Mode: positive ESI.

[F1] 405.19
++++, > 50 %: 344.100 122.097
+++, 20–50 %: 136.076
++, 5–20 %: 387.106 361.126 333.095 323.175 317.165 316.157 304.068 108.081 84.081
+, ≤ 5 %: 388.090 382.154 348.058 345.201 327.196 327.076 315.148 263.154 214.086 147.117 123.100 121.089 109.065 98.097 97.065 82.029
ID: By mass alone: 122.097 C8H12N+, 108.081 C7H10N+, 84.081 C5H10N+. No formula scored well. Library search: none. RT = 5.3 min

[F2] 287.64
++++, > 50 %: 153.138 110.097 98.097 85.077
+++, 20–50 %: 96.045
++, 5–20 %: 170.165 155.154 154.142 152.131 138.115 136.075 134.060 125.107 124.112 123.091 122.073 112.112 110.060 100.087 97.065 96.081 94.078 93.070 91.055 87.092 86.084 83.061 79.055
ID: By mass alone: 87.092 C4H11N2+, 85.077 C4H9N2+, 83.061 C4H7N2+, 79.055 C6H7+. No formula scored well. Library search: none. RT = 5.3 min

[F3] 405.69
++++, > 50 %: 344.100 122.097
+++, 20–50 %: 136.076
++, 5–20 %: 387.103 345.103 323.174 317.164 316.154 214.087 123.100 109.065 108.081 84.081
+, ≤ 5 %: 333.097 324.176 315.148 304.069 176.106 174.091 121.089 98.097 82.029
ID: By mass alone: 136.076 C8H10NO+, 122.097 C8H12N+, 109.065 C7H9O+, 108.081 C7H10N+, 84.081 C5H10N+. Commonly read as 136.076 (tyrosine immonium), though other structures fit. No formula scored well. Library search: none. RT = 5.4 min

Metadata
Mass spectrometer: Q Exactive
Run type: standard
Dose: 10 uM
Material: mixture of 137 standard compounds
Method: Q Exactive
Dataset: 137 Standarts QE No Background
